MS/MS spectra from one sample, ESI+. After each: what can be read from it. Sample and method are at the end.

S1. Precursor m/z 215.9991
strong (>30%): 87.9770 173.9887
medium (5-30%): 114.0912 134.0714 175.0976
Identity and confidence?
Mass differences fit C2H2O to 173.9887. Elutes at 730 s.

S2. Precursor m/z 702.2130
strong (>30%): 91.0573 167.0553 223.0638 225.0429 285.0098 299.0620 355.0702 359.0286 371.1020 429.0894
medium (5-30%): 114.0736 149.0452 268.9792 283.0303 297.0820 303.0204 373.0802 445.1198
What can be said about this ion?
Likely siloxane background ion. Elutes at 722 s.

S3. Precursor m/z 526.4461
strong (>30%): 95.0855 [C7H11+] 107.0855 [C8H11+] 109.1012 [C8H13+] 149.0960 [C10H13O+] 167.1067 [C10H15O2+] 175.1482 [C13H19+] 193.1587 [C13H21O+] 228.1959 [C13H26NO2+]
medium (5-30%): 81.0699 [C6H9+] 83.0856 [C6H11+] 85.0649 [C5H9O+] 97.1012 [C7H13+] 121.1010 131.0857 [C10H11+] 133.1012 175.1127 [C12H15O+] 211.1694 [C13H23O2+] 249.0304
Annotation?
Composition C31H60NO5+; not identified further. Class: Carboxylic acids and derivatives. A better scan would help confirm this. Elutes at 709 s.

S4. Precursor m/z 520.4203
strong (>30%): 243.1592 [C13H23O4+]
medium (5-30%): 85.0650 [C5H9O+] 95.0856 [C7H11+] 99.0440 [C5H7O2+] 111.0806 [C7H11O+] 121.1012 139.1117 [C9H15O+] 317.1958
weak (<5%): 179.1066 [C11H15O2+] 229.1434 [C12H21O4+]
Best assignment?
Best ion formula, uncertain: C28H58NO7+. This ion alone may not settle the call. Elutes at 702 s.

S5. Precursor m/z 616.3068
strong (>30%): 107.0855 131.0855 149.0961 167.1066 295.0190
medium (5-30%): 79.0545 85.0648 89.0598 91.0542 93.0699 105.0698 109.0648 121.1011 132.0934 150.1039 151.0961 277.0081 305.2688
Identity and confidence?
Low-mass fragments fit 167.1066 C10H15O2+, 149.0961 C10H13O+, 131.0855 C10H11+, 109.0648 C7H9O+, 107.0855 C8H11+, 105.0698 C8H9+, 93.0699 C7H9+, 91.0542 C7H7+, 89.0598 C4H9O2+, 85.0648 C5H9O+, 79.0545 C6H7+. Elutes at 714 s.

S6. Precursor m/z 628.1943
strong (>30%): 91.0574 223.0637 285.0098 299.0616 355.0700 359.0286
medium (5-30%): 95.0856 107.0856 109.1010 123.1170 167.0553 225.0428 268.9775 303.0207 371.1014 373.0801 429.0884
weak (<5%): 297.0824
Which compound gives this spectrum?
Likely siloxane background ion. Elutes at 693 s.

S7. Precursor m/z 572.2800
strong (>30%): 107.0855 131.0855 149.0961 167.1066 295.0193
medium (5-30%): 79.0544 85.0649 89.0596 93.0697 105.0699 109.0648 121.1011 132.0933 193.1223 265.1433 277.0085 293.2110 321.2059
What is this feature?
Low-mass fragments fit 167.1066 C10H15O2+, 149.0961 C10H13O+, 131.0855 C10H11+, 109.0648 C7H9O+, 107.0855 C8H11+, 105.0699 C8H9+, 93.0697 C7H9+, 89.0596 C4H9O2+, 85.0649 C5H9O+, 79.0544 C6H7+. Formula candidates: C28H47NO7PS+ 0.11. Elutes at 718 s.

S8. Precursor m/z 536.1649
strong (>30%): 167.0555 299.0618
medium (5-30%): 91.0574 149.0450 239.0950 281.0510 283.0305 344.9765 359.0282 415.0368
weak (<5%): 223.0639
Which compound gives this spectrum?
Likely siloxane background ion. Elutes at 728 s.

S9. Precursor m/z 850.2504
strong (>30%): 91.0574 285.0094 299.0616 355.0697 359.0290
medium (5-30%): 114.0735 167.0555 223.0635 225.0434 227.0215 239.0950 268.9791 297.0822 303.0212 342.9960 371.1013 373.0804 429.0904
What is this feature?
Likely siloxane background ion. Elutes at 703 s.

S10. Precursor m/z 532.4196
strong (>30%): 153.0910 [C9H13O2+] 167.0855 [C13H11+] 211.1329 [C12H19O3+] 450.3263
medium (5-30%): 93.0700 [C7H9+] 95.0854 [C7H11+] 107.0854 [C8H11+] 109.1013 [C8H13+] 111.0805 [C7H11O+] 121.1013 123.0804 123.1169 151.1117 [C10H15O+] 161.1324 [C12H17+] 193.1220 [C12H17O2+] 219.1744 [C15H23O+] 237.1852 [C15H25O2+] 255.1960 [C15H27O3+]
Best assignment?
Ion C29H58NO7+, likely [M+NH4]+ of C29H54O7; structure open. Elutes at 710 s.

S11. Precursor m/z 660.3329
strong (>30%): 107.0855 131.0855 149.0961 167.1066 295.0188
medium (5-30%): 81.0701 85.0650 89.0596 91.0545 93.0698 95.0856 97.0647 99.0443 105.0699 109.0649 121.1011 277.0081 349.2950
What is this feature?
Low-mass fragments fit 167.1066 C10H15O2+, 149.0961 C10H13O+, 131.0855 C10H11+, 109.0649 C7H9O+, 107.0855 C8H11+, 105.0699 C8H9+, 99.0443 C5H7O2+, 97.0647 C6H9O+, 95.0856 C7H11+, 93.0698 C7H9+, 91.0545 C7H7+, 89.0596 C4H9O2+, 85.0650 C5H9O+, 81.0701 C6H9+. Elutes at 711 s.

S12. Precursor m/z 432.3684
strong (>30%): 99.0804 [C6H11O+] 101.0597 [C5H9O2+]
medium (5-30%): 95.0855 [C7H11+] 155.1065 [C9H15O2+]
weak (<5%): 97.0648 [C6H9O+] 109.1012 [C8H13+]
Which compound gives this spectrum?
Best ion formula, uncertain: C24H50NO5+. This ion alone may not settle the call. Elutes at 692 s.

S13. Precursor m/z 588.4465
strong (>30%): 95.0856 [C7H11+] 97.0648 [C6H9O+] 99.0438 [C5H7O2+] 109.1012 [C8H13+] 111.0803 [C7H11O+] 113.0598 [C6H9O2+] 123.0802
medium (5-30%): 79.0545 [C6H7+] 81.0700 [C6H9+] 85.0649 [C5H9O+] 93.0700 [C7H9+] 99.0804 [C6H11O+] 101.0597 [C5H9O2+] 107.0857 [C8H11+] 109.0650 [C7H9O+] 121.1011 123.1171 153.0910 [C9H13O2+]
Identity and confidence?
Best ion formula, uncertain: C32H62NO8+. This ion alone may not settle the call. Elutes at 696 s.

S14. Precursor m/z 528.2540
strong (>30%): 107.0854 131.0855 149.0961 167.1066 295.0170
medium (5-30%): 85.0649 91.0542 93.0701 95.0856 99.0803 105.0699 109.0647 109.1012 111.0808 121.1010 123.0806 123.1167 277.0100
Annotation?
Low-mass fragments fit 167.1066 C10H15O2+, 149.0961 C10H13O+, 131.0855 C10H11+, 111.0808 C7H11O+, 109.1012 C8H13+, 109.0647 C7H9O+, 107.0854 C8H11+, 105.0699 C8H9+, 99.0803 C6H11O+, 95.0856 C7H11+, 93.0701 C7H9+, 91.0542 C7H7+, 85.0649 C5H9O+. Formula candidates: C24H38N3O10+ 0.12. Elutes at 727 s.

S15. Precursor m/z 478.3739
strong (>30%): 97.0648 [C6H9O+] 99.0441 [C5H7O2+] 111.1168 [C8H15+] 139.1118 [C9H15O+]
medium (5-30%): 85.0647 [C5H9O+] 85.1012 [C6H13+] 87.0442 [C4H7O2+] 89.0597 93.0700 [C7H9+] 95.0855 [C7H11+] 101.0598 [C5H9O2+] 111.0803 [C7H11O+] 113.0594 [C6H9O2+] 121.1010 123.0804 151.0967 [C6H15O4+] 157.1223 [C9H17O2+] 305.2690 [C17H37O4+]
What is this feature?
Best ion formula, uncertain: C25H52NO7+. Elutes at 697 s.

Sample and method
Source given for the study: environmental samples
MS platform: Q Exactive
Extract: solid phase extraction (PPL), methanol
Method: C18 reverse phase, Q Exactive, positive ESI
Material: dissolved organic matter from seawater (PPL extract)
Project: Lab ETNP 2017 and 2018
